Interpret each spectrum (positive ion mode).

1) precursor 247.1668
124.0871 100 C6H10N3+
125.0908 7
148.0870 3
247.1673 3 precursor
165.1136 2
Assignment: The ion is C12H19N6+. This scan alone may not settle the call. tR 3.7 min.

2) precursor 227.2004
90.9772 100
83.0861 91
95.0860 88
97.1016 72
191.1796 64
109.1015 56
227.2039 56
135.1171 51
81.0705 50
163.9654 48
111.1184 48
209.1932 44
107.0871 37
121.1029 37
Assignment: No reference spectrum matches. Formula: undetermined. Losses from the precursor: 2 H2O to 191.1796. Fragments with one fitting formula: 109.1015 C8H13+, 97.1016 C7H13+, 95.0860 C7H11+, 83.0861 C6H11+, 81.0705 C6H9+. tR 5.5 min.

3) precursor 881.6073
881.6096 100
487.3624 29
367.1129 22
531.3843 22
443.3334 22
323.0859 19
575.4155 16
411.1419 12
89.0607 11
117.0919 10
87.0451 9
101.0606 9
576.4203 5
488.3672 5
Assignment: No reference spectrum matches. Formula: undetermined. Fragments with one fitting formula: 117.0919 C6H13O2+, 101.0606 C5H9O2+, 89.0607 C4H9O2+, 87.0451 C4H7O2+. Often a marker: 89.0607 (polyethylene glycol unit); isomers are possible. tR 7.7 min.

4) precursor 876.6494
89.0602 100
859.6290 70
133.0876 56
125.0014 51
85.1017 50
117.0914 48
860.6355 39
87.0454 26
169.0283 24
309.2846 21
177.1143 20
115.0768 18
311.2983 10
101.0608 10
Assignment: Ion formula probably C44H92NO15+. The selected precursor is its M+2 isotope peak. tR 6.0 min.

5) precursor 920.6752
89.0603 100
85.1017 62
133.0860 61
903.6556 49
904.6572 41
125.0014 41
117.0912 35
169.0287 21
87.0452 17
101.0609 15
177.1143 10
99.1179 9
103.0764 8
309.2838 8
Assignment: Ion formula probably C46H96NO16+. The selected precursor is its M+2 isotope peak. tR 5.9 min.

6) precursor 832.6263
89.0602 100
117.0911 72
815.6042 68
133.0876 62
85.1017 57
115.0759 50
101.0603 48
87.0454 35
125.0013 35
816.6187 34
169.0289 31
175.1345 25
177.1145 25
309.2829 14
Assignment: Ion formula probably C42H88NO14+. The selected precursor is its M+2 isotope peak. tR 6.2 min.

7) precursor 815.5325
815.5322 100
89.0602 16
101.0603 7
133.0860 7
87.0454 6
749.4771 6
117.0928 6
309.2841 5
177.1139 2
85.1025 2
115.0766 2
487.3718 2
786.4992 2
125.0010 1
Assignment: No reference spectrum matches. Formula: undetermined. Fragments with one fitting formula: 101.0603 C5H9O2+, 89.0602 C4H9O2+. Often a marker: 89.0602 (polyethylene glycol unit); isomers are possible. tR 7.7 min.

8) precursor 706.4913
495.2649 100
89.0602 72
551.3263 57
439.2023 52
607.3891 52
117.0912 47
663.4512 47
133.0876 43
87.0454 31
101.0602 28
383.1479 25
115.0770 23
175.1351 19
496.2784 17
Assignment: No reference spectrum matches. Formula: undetermined. Fragments with one fitting formula: 101.0602 C5H9O2+, 89.0602 C4H9O2+. Often a marker: 89.0602 (polyethylene glycol unit); isomers are possible. tR 6.0 min.

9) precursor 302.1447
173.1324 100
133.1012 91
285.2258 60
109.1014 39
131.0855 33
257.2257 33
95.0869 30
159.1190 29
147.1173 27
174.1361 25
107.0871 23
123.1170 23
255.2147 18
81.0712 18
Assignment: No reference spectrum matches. Formula: undetermined. tR 5.5 min.

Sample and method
Listed for the study as a whole: Homo sapiens, environmental samples
Instrument: Orbitrap (Q-Exactive)
Study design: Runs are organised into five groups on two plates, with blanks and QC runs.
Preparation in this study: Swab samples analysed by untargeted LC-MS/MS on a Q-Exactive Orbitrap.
Material: swab
MassIVE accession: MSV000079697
